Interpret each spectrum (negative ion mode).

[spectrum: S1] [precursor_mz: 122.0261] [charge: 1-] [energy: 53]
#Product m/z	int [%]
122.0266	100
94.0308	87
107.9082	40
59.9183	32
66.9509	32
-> Reads as inorganic or metal-containing ion. tR 19.1 min.

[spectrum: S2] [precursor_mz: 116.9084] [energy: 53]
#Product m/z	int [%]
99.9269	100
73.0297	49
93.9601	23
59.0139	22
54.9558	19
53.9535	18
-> No formula scored well. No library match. The spectrum may be mixed. tR 15.8 min.

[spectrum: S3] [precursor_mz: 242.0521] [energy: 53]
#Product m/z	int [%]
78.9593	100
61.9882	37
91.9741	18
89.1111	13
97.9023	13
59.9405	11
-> Reads as inorganic or metal-containing ion. tR 14.4 min.

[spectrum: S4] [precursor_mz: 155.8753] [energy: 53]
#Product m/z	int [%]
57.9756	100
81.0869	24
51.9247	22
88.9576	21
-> Reads as inorganic or metal-containing ion. tR 15.9 min.

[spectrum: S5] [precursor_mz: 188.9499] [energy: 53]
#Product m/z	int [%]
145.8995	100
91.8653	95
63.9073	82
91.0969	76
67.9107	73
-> Reads as inorganic or metal-containing ion. tR 15.7 min.

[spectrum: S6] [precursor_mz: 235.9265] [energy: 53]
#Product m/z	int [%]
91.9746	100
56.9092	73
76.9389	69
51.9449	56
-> Reads as inorganic or metal-containing ion. tR 15.1 min.

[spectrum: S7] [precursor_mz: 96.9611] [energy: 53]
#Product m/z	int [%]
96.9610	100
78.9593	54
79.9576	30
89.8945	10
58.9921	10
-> Reads as inorganic or metal-containing ion. tR 18.3 min.

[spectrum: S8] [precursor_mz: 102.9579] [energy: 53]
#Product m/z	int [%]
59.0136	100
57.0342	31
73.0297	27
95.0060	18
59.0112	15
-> No formula scored well. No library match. The spectrum may be mixed. tR 17.0 min.

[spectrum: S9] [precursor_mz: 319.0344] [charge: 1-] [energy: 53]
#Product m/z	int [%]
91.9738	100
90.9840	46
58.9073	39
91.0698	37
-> Reads as inorganic or metal-containing ion. tR 16.6 min.

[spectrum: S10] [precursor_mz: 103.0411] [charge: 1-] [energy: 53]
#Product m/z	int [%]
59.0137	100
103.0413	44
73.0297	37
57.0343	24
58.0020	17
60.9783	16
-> No formula scored well. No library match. tR 16.5 min.

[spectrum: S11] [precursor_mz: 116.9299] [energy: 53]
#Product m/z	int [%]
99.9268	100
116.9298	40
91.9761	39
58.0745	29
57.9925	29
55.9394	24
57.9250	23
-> Reads as inorganic or metal-containing ion. The spectrum may be mixed. tR 15.0 min.

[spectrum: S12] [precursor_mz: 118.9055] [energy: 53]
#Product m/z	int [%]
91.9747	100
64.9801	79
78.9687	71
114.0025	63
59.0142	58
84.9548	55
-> Reads as inorganic or metal-containing ion. tR 18.6 min.

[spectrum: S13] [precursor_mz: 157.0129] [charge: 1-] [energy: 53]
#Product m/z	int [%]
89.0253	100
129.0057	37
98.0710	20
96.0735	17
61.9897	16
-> Best ion formula, uncertain: C5H2N4NaO-. Another ion of the same compound would help confirm this. Some main peaks are unassigned, so the spectrum may be mixed. tR 15.1 min.

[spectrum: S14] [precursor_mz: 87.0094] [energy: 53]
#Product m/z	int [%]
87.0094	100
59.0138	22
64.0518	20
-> C3H3O3-; most likely C3H4O3 as [M-H]-. No structure assigned. tR 16.0 min.
Annotated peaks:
- 59.0138 C2H3O2- (loss of CO)
- 87.0094 C3H3O3- (precursor)

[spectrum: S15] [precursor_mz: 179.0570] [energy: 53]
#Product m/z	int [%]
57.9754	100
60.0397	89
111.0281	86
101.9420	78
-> Best ion formula, uncertain: C7H7N4O2-. Some main peaks are unassigned, so the spectrum may be mixed. The spectrum may be mixed. tR 19.9 min.

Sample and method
Source: Rattus norvegicus
Mass spectrometer: Thermo Q Exactive Orbitrap
Treatment: vehicle (saline)
Material: serum
Time: 3 weeks treatment
Health: control (group housed)
This injection: chromatography: HILIC; SeQuant ZIC-HILIC (150 x 2.1mm,5um); group: Control
Title: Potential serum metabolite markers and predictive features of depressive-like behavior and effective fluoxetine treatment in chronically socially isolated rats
